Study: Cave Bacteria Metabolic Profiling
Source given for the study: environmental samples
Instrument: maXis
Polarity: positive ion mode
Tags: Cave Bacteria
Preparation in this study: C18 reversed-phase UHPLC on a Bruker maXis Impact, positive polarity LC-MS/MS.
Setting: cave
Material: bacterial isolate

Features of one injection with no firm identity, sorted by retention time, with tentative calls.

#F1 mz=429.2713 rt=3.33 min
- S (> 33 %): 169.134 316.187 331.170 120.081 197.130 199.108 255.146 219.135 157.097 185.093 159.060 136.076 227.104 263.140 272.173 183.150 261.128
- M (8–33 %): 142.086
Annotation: Ion formula C20H37N4O6+; adduct and structure open. A better scan would help confirm this. Confidence 0.98.
Peaks: 255.146 C11H19N4O3+ | 227.104 C10H15N2O4+ | 219.135 C9H19N2O4+ | 199.108 C9H15N2O3+ | 197.130 C10H17N2O2+ | 185.093 C8H13N2O3+ | 183.150 C10H19N2O+ | 169.134 C9H17N2O+ | 157.097 C7H13N2O2+ | 142.086 C7H12NO2+ | 136.076 C8H10NO+ | 120.081 C8H10N+

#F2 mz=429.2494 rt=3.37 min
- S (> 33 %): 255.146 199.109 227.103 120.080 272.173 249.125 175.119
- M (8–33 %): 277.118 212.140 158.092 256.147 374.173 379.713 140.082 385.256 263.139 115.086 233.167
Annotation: Low-mass fragments fit 115.086 C5H11N2O+. No confident formula. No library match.

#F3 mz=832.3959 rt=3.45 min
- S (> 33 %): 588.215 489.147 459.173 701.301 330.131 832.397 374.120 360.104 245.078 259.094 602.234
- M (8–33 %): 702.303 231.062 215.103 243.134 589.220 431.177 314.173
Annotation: Ion formula probably C35H58N7O16+. Confidence 0.55.

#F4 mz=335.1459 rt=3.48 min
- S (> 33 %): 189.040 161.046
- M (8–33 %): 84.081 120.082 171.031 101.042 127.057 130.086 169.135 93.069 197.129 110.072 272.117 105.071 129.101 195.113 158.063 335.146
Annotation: [M+H]+ of C14H26N2O3S2, probably Lipoyllysine, NC(CCCCNC(=O)CCCCC1CCSS1)C(=O)O. Confidence 0.71.
Peaks: 335.146 C14H27N2O3S2+ precursor | 272.117 C13H22NOS2+ | 197.129 C10H17N2O2+ | 195.113 C10H15N2O2+ | 189.040 C8H13OS2+ from *C(=O)CCCCC1CCSS1 | 171.031 C8H11S2+ | 169.135 C9H17N2O+ | 161.046 C7H13S2+ from *CCCCC1CCSS1 | 158.063 C7H12NOS+ | 130.086 C6H12NO2+ from *CCCCC(N)C(=O)O | 129.101 C6H13N2O+ | 127.057 C7H11S+ | 120.082 C8H10N+ | 105.071 C8H9+ | 101.042 C5H9S+ | 93.069 C7H9+ | 84.081 C5H10N+
Chance of each structure for C14H26N2O3S2 [M+H]+: 0.71 Lipoyllysine, NC(CCCCNC(=O)CCCCC1CCSS1)C(=O)O | 0.29 other

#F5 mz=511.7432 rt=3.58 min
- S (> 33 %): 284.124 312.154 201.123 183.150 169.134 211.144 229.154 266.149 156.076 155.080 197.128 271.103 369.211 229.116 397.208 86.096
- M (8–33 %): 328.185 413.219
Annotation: Low-mass fragments fit 86.096 C5H12N+. No confident formula. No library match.

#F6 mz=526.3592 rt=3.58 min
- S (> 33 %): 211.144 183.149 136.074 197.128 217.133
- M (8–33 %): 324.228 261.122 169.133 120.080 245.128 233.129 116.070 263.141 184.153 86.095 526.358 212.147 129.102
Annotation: Low-mass fragments fit 116.070 C5H10NO2+, 86.095 C5H12N+. No confident formula. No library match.

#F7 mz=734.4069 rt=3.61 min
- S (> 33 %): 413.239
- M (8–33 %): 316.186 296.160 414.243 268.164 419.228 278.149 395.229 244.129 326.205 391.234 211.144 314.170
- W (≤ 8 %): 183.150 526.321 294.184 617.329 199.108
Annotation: Ion formula probably C35H56N7O10+. Confidence 0.55.
Peaks: 211.144 C11H19N2O2+ | 199.108 C9H15N2O3+ | 183.150 C10H19N2O+

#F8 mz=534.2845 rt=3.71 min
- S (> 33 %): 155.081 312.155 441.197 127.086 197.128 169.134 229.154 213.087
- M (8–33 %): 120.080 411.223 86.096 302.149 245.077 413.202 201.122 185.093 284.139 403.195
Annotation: Low-mass fragments fit 86.096 C5H12N+. No confident formula. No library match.

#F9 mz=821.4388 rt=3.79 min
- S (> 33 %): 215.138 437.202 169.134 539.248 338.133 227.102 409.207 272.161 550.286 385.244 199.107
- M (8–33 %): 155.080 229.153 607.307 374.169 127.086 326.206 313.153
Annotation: Likely formula C38H60N8O12 ([M+H]+, ion C38H61N8O12+). A better scan would help confirm this. Confidence 0.86.
Peaks: 169.134 C9H17N2O+ | 127.086 C6H11N2O+
Chance of each structure for C38H60N8O12 [M+H]+: 0.16 CC(C)CC(NC(=O)C(NC(=O)C1CCCN1C(=O)C(CCC(=O)O)NC(=O)C1CCC(=O)N1)C(C)C)C(=O)NCC(=O)N1CCCC1C(=O)NC(C(=O)O)C(C)C (in silico) | 0.84 other

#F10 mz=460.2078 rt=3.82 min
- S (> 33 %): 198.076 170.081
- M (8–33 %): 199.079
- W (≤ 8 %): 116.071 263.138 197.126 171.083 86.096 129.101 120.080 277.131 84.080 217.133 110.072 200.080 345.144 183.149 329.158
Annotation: Low-mass fragments fit 116.071 C5H10NO2+, 86.096 C5H12N+. No confident formula. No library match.

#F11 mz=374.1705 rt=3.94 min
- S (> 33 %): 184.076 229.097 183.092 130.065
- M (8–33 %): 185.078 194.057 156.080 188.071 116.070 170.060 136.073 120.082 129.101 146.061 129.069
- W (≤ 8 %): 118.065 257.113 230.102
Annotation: Low-mass fragments fit 116.070 C5H10NO2+. Ranked ion formulas (unconfirmed): C19H24N3O5+ (score 0.46, explains 97%). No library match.

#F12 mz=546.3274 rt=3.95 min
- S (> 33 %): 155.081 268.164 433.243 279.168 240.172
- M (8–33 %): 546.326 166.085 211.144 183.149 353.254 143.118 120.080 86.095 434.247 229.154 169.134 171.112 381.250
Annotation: Ion formula probably C28H44N5O6+. Confidence 0.54.
Peaks: 546.326 C28H44N5O6+ precursor | 433.243 C22H33N4O5+ | 353.254 C18H33N4O3+ | 240.172 C12H22N3O2+ | 229.154 C11H21N2O3+ | 211.144 C11H19N2O2+ | 183.149 C10H19N2O+ | 171.112 C8H15N2O2+ | 169.134 C9H17N2O+ | 155.081 C7H11N2O2+ | 143.118 C7H15N2O+ | 120.080 C8H10N+ | 86.095 C5H12N+
Chance of each structure for C28H43N5O6 [M+H]+: 0.08 CC(C)CC(NC(=O)C(CC(C)C)NC(=O)C1CCCN1C(=O)CN)C(=O)NC(Cc1ccccc1)C(=O)O (in silico) | 0.03 CCC(C)C(NC(=O)C1CCCN1C(=O)CN)C(=O)NC(Cc1ccccc1)C(=O)NC(CC(C)C)C(=O)O (in silico) | 0.89 other

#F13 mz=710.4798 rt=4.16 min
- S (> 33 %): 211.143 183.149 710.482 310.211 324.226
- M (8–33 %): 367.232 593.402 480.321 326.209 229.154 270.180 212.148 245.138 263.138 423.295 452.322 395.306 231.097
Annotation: No confident formula. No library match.

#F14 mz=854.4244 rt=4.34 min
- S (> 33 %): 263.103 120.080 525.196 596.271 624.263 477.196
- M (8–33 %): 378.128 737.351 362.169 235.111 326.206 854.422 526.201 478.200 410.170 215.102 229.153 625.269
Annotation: No confident formula. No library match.

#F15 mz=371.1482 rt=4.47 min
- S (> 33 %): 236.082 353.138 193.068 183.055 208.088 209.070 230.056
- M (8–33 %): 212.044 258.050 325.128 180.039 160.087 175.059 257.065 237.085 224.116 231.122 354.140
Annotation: Precursor loses H2O to 353.138. No confident formula. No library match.

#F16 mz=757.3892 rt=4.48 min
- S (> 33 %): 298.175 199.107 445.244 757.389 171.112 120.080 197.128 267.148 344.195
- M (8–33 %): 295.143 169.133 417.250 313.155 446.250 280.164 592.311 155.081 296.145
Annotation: Ranked ion formulas (unconfirmed): C40H57N2O12+ (score 0.19, explains 100%). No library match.

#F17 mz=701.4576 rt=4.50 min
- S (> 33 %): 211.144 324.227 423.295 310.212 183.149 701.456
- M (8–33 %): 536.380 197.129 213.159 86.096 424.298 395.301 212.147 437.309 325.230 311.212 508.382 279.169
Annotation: Ion formula probably C37H61N6O7+. Confidence 0.56.
Peaks: 701.456 C37H61N6O7+ precursor | 211.144 C11H19N2O2+ | 197.129 C10H17N2O2+ | 183.149 C10H19N2O+ | 86.096 C5H12N+

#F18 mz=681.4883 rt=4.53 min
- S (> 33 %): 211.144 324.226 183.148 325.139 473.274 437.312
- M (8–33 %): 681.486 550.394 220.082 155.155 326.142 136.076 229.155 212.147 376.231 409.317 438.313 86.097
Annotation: Low-mass fragments fit 155.155 C9H19N2+, 86.097 C5H12N+. No confident formula. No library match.

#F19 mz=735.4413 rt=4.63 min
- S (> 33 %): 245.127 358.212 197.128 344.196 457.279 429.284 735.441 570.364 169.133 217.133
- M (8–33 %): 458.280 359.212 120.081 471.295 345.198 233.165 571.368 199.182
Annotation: Ranked ion formulas (unconfirmed): C39H63N2O11+ (score 0.11, explains 100%). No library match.

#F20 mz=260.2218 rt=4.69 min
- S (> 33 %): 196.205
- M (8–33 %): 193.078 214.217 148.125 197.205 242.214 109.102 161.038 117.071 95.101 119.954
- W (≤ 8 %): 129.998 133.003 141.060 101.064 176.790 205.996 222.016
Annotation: Ion formula probably C14H30NO3+. Confidence 0.79.
Peaks: 242.214 C14H28NO2+ | 214.217 C13H28NO+ | 196.205 C13H26N+ | 117.071 C9H9+ | 109.102 C8H13+

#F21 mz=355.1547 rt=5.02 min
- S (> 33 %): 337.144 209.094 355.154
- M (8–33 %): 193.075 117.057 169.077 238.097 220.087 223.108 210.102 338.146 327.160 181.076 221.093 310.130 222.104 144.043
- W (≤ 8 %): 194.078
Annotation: Likely formula C22H18N4O ([M+H]+, ion C22H19N4O+). Confidence 0.90.
Peaks: 355.154 C22H19N4O+ precursor | 337.144 C22H17N4+ | 327.160 C21H19N4+ | 238.097 C14H12N3O+ | 222.104 C14H12N3+ | 220.087 C14H10N3+ | 210.102 C13H12N3+ | 193.075 C13H9N2+ | 181.076 C12H9N2+ | 169.077 C11H9N2+

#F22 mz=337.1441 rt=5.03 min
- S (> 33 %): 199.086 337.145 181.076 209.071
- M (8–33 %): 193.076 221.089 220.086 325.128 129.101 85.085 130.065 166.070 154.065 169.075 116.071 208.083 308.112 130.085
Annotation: Ion formula C22H17N4+; adduct and structure open. A better scan would help confirm this. Some main peaks are unassigned, so the spectrum may be mixed.

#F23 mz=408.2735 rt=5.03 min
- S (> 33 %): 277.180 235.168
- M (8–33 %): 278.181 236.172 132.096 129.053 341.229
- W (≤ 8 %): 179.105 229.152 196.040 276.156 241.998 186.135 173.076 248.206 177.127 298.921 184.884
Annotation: Likely formula C23H34O5 ([M+NH4]+, ion C23H38NO5+). Confidence 0.74.
Peaks: 341.229 C19H33O5+ | 277.180 C17H25O3+ | 276.156 C16H22NO3+ | 235.168 C15H23O2+ | 179.105 C11H15O2+ | 177.127 C12H17O+
Chance of each structure for C23H34O5 [M+NH4]+: 0.19 Tussilagone, C=C1C(OC(=O)C=C(C)CC)CC(C(C)C)C2C1CC(=O)C2C(C)OC(C)=O | 0.81 other

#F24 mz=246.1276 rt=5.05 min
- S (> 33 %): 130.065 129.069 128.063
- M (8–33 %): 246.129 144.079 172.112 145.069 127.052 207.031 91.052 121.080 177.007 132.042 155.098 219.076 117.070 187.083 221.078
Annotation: Ion formula probably C18H16N+. Confidence 0.57.
Peaks: 246.129 C18H16N+ precursor | 144.079 C10H10N+ | 130.065 C9H8N+ | 129.069 C10H9+ | 117.070 C9H9+ | 91.052 C7H7+
Chance of each structure for C18H15N [M+H]+: 0.10 3-(3H-inden-1-ylmethyl)-1H-indole, C1=C(Cc2c[nH]c3ccccc23)c2ccccc2C1 | 0.05 2-(3H-inden-1-ylmethyl)-1H-indole, C1=C(Cc2cc3ccccc3[nH]2)c2ccccc2C1 | 0.04 3-[(2S)-1,2-dihydronaphthalen-2-yl]-1H-indole, C1=CC(c2c[nH]c3ccccc23)Cc2ccccc21 | 0.81 other

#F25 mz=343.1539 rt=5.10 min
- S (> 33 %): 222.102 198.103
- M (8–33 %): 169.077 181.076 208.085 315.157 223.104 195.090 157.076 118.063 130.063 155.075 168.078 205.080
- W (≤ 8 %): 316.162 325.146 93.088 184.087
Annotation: Precursor loses CO to 315.157. No confident formula. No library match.
